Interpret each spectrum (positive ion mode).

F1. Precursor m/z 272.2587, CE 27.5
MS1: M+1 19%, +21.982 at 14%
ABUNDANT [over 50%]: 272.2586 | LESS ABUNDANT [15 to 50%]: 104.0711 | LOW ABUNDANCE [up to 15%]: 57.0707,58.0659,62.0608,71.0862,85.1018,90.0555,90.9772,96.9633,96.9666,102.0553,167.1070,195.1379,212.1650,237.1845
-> [M+H]+ of C16H33NO2; a weak lead is 2-(Dodecyldimethylammonio)acetate, CCCCCCCCCCCC[N+](C)(C)CC(=O)[O-] or something close to it. Class: Carboxylic acids and derivatives. Retention 422 s.
Candidates for C16H33NO2 [M+H]+, with the chance of each: 2-(Dodecyldimethylammonio)acetate, CCCCCCCCCCCC[N+](C)(C)CC(=O)[O-], p=0.69; other, p=0.31
Assigned peaks: 57.0707 = C4H9+; 58.0659 = C3H8N+; 62.0608 = C2H8NO+; 71.0862 = C5H11+; 85.1018 = C6H13+; 90.0555 = C3H8NO2+; 104.0711 = C4H10NO2+; 272.2586 = precursor

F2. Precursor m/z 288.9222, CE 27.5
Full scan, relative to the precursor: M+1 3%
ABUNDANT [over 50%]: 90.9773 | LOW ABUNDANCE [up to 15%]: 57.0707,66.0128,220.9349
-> Reads as inorganic or metal-containing ion. Retention 423 s.

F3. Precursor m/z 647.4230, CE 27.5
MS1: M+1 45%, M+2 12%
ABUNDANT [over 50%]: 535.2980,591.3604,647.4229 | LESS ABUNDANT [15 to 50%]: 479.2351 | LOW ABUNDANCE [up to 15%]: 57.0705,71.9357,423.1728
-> Formula candidates: C30H63O14+ (score 0.60, explains 91%). Top candidate: [M+H]+ of C30H62O14. If C30H63O14+: fragment formulas: 591.3604 C26H55O14+, 535.2980 C22H47O14+, 479.2351 C18H39O14+, 423.1728 C14H31O14+. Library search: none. Retention 424 s.

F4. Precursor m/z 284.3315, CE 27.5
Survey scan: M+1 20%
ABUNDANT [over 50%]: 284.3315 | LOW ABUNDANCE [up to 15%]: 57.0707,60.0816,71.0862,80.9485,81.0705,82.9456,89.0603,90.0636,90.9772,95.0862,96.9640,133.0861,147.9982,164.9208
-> Tentative composition C19H42N+. This spectrum alone may not be enough to confirm it. Retention 424 s.

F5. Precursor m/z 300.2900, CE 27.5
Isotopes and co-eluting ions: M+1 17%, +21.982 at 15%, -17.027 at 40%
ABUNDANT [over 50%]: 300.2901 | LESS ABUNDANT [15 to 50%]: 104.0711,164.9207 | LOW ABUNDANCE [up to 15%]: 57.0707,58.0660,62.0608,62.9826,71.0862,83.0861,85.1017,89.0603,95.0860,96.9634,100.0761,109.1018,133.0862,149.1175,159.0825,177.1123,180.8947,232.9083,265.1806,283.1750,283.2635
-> Ion formula C18H38NO2+; adduct and structure open. Retention 425 s.

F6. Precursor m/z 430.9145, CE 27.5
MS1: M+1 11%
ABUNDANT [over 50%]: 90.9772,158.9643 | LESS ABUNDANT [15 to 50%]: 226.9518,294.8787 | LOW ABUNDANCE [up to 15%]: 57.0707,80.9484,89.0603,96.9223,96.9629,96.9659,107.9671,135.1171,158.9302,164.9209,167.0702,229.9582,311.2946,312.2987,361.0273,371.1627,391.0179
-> Likely salt cluster ion: C6H6O12Na7+. Retention 425 s.

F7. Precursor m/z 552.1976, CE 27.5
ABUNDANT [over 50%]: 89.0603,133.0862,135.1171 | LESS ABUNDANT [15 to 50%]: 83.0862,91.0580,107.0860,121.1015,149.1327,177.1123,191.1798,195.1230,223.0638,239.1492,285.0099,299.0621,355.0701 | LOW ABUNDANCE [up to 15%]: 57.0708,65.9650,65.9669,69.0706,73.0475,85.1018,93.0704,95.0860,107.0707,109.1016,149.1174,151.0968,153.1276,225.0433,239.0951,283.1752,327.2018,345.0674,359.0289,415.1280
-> Fragments with one fitting formula: 153.1276 C10H17O+, 149.1327 C11H17+, 149.1174 C7H17O3+, 133.0862 C6H13O3+, 109.1016 C8H13+, 107.0860 C8H11+, 107.0707 C4H11O3+, 95.0860 C7H11+, 93.0704 C7H9+, 89.0603 C4H9O2+, 83.0862 C6H11+, 69.0706 C5H9+. Commonly read as 133.0862 (polyethylene glycol unit), 89.0603 (polyethylene glycol unit), though other structures fit. Formula: undetermined. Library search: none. The spectrum may be mixed. Retention 427 s.

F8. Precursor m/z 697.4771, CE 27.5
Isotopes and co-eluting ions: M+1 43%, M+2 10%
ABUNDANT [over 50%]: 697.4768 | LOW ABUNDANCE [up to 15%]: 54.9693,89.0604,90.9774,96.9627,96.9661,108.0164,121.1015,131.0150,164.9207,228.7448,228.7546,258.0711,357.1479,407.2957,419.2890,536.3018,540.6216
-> Fragments with one fitting formula: 89.0604 C4H9O2+. Commonly read as 89.0604 (polyethylene glycol unit), though other structures fit. Formula: undetermined. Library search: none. Retention 427 s.

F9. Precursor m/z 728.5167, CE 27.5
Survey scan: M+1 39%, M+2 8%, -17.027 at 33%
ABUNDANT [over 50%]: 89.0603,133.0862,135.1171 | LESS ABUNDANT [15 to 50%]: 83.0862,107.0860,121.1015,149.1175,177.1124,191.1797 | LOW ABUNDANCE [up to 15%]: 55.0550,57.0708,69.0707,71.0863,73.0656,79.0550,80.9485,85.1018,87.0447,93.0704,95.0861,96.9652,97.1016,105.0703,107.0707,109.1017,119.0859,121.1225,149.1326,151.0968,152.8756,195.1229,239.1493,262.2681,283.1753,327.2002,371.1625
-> Tentative composition C36H74NO13+. This spectrum alone may not be enough to confirm it. Retention 427 s.
Candidates for C36H70O13 [M+NH4]+, with the chance of each: CCCCCCCCCC(=O)OCCOCCOCCOCCOCCOCCOCCOCCOCCOCCOC(=O)CCCCC, p=0.12; CCCCC(CC)C(=O)OCCOCCOCCOCCOCCOCCOCCOCCOCCOCCOC(=O)C(CC)CCCC, p=0.08; CCCCCCCC(=O)OCCOCCOCCOCCOCCOCCOCCOCCOCCOCCOC(=O)C(CC)CCCC, p=0.04; other, p=0.76
Assigned peaks: 57.0708 = C4H9+; 69.0707 = C5H9+; 71.0863 = C5H11+; 83.0862 = C6H11+; 89.0603 = C4H9O2+; 93.0704 = C7H9+; 95.0861 = C7H11+; 97.1016 = C7H13+; 107.0707 = C4H11O3+; 107.0860 = C8H11+; 109.1017 = C8H13+; 133.0862 = C6H13O3+; 149.1175 = C7H17O3+; 149.1326 = C11H17+; 177.1124 = C8H17O4+; 191.1797 = C14H23+; 195.1229 = C8H19O5+; 239.1493 = C10H23O6+

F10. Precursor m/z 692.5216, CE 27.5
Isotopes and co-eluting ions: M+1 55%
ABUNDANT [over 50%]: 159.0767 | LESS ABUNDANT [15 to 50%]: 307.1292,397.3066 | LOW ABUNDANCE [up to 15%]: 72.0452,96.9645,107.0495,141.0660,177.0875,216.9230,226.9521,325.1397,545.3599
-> Formula candidates: C39H70N3O7+ (score 0.55, explains 66%). If C39H70N3O7+: fragment formulas: 397.3066 C22H41N2O4+, 325.1397 C15H21N2O6+, 307.1292 C15H19N2O5+, 159.0767 C6H11N2O3+, 141.0660 C6H9N2O2+. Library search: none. Retention 428 s.

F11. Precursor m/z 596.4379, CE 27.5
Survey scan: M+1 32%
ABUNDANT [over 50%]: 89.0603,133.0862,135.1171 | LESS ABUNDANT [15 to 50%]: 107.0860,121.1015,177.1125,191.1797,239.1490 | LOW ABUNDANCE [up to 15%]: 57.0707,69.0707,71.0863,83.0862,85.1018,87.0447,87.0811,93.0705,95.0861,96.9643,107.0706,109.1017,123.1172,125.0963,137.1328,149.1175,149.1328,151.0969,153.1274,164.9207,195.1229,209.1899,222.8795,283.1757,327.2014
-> Tentative composition C30H62NO10+. Retention 429 s.
Assigned peaks: 57.0707 = C4H9+; 69.0707 = C5H9+; 83.0862 = C6H11+; 89.0603 = C4H9O2+; 93.0705 = C7H9+; 95.0861 = C7H11+; 107.0706 = C4H11O3+; 107.0860 = C8H11+; 109.1017 = C8H13+; 133.0862 = C6H13O3+; 149.1175 = C7H17O3+; 149.1328 = C11H17+; 151.0969 = C6H15O4+; 153.1274 = C10H17O+; 177.1125 = C8H17O4+; 191.1797 = C14H23+; 195.1229 = C8H19O5+; 239.1490 = C10H23O6+; 283.1757 = C12H27O7+

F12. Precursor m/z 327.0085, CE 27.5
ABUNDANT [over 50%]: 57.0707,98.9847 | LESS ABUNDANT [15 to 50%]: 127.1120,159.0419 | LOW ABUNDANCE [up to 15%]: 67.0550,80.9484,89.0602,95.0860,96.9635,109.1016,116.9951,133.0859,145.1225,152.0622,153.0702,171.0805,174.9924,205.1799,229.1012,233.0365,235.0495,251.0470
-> Tentative composition C9H19Cl3O4P+. The spectrum may be mixed. Retention 430 s.

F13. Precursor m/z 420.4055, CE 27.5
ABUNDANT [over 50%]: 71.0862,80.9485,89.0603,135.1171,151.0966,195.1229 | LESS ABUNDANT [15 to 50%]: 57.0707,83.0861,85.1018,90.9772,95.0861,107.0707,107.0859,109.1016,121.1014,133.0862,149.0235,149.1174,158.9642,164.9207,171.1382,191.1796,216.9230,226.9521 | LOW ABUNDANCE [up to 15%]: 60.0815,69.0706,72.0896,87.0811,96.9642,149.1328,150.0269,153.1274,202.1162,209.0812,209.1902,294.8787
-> [M+NH4]+ of C24H50O4; a weak lead is 2-[2-(2-octadecoxyethoxy)ethoxy]ethanol, CCCCCCCCCCCCCCCCCCOCCOCCOCCO or something close to it. The spectrum may be mixed. Retention 430 s.
Candidates for C24H50O4 [M+NH4]+, with the chance of each: 2-[2-(2-octadecoxyethoxy)ethoxy]ethanol, CCCCCCCCCCCCCCCCCCOCCOCCOCCO, p=0.54; other, p=0.46
Assigned peaks: 57.0707 = C4H9+; 69.0706 = C5H9+; 71.0862 = C5H11+; 83.0861 = C6H11+; 85.1018 = C6H13+; 87.0811 = C5H11O+; 95.0861 = C7H11+; 107.0707 = C4H11O3+; 107.0859 = C8H11+; 109.1016 = C8H13+; 149.1174 = C7H17O3+; 149.1328 = C11H17+; 151.0966 = C6H15O4+; 153.1274 = C10H17O+; 171.1382 = C10H19O2+; 191.1796 = C14H23+; 209.1902 = C14H25O+

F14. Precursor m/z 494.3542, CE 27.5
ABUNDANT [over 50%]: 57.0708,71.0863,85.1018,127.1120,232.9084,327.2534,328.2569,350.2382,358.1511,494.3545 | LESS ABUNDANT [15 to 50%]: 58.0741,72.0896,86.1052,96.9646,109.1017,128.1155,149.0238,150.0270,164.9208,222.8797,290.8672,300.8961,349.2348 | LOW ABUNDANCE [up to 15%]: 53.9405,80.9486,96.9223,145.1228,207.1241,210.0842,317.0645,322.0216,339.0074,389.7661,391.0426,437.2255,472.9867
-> Ion formula C27H50NaO6+; adduct and structure open. The selected precursor is its M+1 isotope peak. The spectrum may be mixed. Retention 430 s.

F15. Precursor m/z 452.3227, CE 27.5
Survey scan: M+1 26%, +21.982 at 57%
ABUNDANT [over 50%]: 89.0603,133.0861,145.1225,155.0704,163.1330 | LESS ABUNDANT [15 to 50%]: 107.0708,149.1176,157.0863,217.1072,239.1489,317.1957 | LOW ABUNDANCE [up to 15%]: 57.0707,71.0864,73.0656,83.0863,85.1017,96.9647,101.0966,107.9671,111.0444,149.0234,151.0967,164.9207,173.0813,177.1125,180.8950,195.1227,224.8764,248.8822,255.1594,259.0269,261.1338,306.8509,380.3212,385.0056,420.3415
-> Likely Bis[2-(2-butoxyethoxy)ethyl] hexandioate, CCCCOCCOCCOC(=O)CCCCC(=O)OCCOCCOCCCC (C22H42O8, [M+NH4]+). Retention 431 s.
Candidates for C22H42O8 [M+NH4]+, with the chance of each: Bis[2-(2-butoxyethoxy)ethyl] hexandioate, CCCCOCCOCCOC(=O)CCCCC(=O)OCCOCCOCCCC, p=0.72; other, p=0.28
Assigned peaks: 57.0707 = C4H9+ (piece *CCCC); 71.0864 = C5H11+; 73.0656 = C4H9O+ (piece *OCCCC); 89.0603 = C4H9O2+; 101.0966 = C6H13O+ (piece *CCOCCCC); 107.0708 = C4H11O3+; 111.0444 = C6H7O2+; 133.0861 = C6H13O3+; 145.1225 = C8H17O2+ (piece *CCOCCOCCCC); 149.0234 = C8H5O3+; 149.1176 = C7H17O3+; 151.0967 = C6H15O4+; 155.0704 = C8H11O3+; 157.0863 = C8H13O3+; 163.1330 = C8H19O3+ (piece *OCCOCCOCCCC); 173.0813 = C8H13O4+; 177.1125 = C8H17O4+; 217.1072 = C10H17O5+; 239.1489 = C10H23O6+

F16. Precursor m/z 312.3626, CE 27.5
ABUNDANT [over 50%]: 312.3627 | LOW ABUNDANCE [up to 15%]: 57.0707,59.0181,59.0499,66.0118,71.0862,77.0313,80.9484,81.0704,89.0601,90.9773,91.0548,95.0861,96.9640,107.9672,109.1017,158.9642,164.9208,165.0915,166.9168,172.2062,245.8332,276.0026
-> Fragments with one fitting formula: 172.2062 C11H26N+, 109.1017 C8H13+, 95.0861 C7H11+, 91.0548 C7H7+, 89.0601 C4H9O2+, 81.0704 C6H9+, 71.0862 C5H11+, 59.0499 C3H7O+, 57.0707 C4H9+. Commonly read as 91.0548 (benzyl or tropylium), though other structures fit. Formula: undetermined. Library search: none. The spectrum may be mixed. Retention 433 s.

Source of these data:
Species: Homo sapiens
Instrument: Thermo Q Exactive Orbitrap
Sample: extract: hexane phase (neutral lipids); material: adipose tissue; clinical group: healthy; extraction phase: HEX; chromatography: Reversed phase; Thermo Accucore C18 (150 x 2.1mm,2.6um); sample source: Abdominal WAT
Study: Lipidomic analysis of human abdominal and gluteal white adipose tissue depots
